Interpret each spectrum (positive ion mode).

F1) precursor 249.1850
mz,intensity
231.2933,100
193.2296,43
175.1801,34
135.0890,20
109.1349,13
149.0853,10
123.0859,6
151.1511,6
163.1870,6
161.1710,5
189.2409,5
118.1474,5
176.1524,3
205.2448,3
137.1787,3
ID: Ion formula C16H25O2+; adduct and structure open. A better scan would help confirm this. Some main peaks are unassigned, so the spectrum may be mixed. Elutes at 1295 s.

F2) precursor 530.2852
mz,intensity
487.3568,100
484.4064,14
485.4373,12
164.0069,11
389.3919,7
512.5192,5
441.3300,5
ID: Ion formula C24H46NNaO8P+; adduct and structure open. A better scan would help confirm this. Some main peaks are unassigned, so the spectrum may be mixed. Elutes at 1300 s.

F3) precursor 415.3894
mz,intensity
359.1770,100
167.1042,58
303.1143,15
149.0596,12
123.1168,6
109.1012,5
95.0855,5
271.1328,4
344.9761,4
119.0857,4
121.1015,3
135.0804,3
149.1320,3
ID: Small ions: 123.1168 C9H15+, 109.1012 C8H13+. Elutes at 1302 s.

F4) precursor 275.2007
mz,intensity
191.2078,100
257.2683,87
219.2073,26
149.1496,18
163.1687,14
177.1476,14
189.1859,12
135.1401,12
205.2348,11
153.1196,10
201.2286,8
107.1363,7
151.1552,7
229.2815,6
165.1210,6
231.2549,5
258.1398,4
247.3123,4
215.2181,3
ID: Ion formula C18H27O2+; adduct and structure open. A better scan would help confirm this. Some main peaks are unassigned, so the spectrum may be mixed. Elutes at 1303 s.

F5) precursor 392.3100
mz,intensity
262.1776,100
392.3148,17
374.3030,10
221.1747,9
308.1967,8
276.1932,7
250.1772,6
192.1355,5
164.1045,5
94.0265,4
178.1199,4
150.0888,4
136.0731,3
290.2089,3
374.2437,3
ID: Tentative formulas, best first: C19H42N3O5+, score 0.70. Top candidate: [M+H]+ of C19H41N3O5. Assuming C19H42N3O5+: fragment formulas: 374.3030 C19H40N3O4+, 250.1772 C10H24N3O4+, 221.1747 C11H25O4+. Elutes at 1305 s.

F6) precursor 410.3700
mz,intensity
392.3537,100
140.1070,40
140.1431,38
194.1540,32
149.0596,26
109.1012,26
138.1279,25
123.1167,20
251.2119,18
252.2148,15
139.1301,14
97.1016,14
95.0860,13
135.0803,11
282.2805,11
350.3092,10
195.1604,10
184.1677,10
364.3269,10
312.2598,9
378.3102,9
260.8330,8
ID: Small ions: 140.1431 C9H18N+, 138.1279 C9H16N+, 123.1167 C9H15+, 109.1012 C8H13+, 97.1016 C7H13+, 95.0860 C7H11+. Elutes at 1306 s.

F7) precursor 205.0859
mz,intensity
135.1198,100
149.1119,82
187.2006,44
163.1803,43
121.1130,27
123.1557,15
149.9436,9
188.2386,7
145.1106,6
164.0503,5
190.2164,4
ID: Ion formula C12H13O3+; adduct and structure open. A better scan would help confirm this. Some main peaks are unassigned, so the spectrum may be mixed. Elutes at 1310 s.

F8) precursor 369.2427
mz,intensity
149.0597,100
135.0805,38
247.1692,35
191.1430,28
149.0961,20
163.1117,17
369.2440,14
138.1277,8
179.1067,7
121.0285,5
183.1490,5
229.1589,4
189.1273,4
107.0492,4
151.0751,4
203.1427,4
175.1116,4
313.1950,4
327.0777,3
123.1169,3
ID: Likely formula C24H32O3 ([M+H]+, ion C24H33O3+). Confidence 0.90. Elutes at 1317 s.
Peak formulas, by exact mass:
- m/z 107.0492 C7H7O+
- m/z 121.0285 C7H5O2+
- m/z 135.0805 C9H11O+
- m/z 149.0597 C9H9O2+
- m/z 149.0961 C10H13O+
- m/z 151.0751 C9H11O2+
- m/z 163.1117 C11H15O+
- m/z 179.1067 C11H15O2+
- m/z 189.1273 C13H17O+
- m/z 191.1430 C13H19O+
- m/z 229.1589 C16H21O+
- m/z 247.1692 C16H23O2+
- m/z 369.2440 C24H33O3+ precursor

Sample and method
Sample origin: Homo sapiens
MS platform: LTQ Orbitrap Velos
Sample metadata: material: primary human airway epithelial cells; time: 36 h; method: lipidomics LC-MS/MS positive mode, HSS T3 column, LTQ Orbitrap Velos; treatment: icMERS-CoV infection
Dataset: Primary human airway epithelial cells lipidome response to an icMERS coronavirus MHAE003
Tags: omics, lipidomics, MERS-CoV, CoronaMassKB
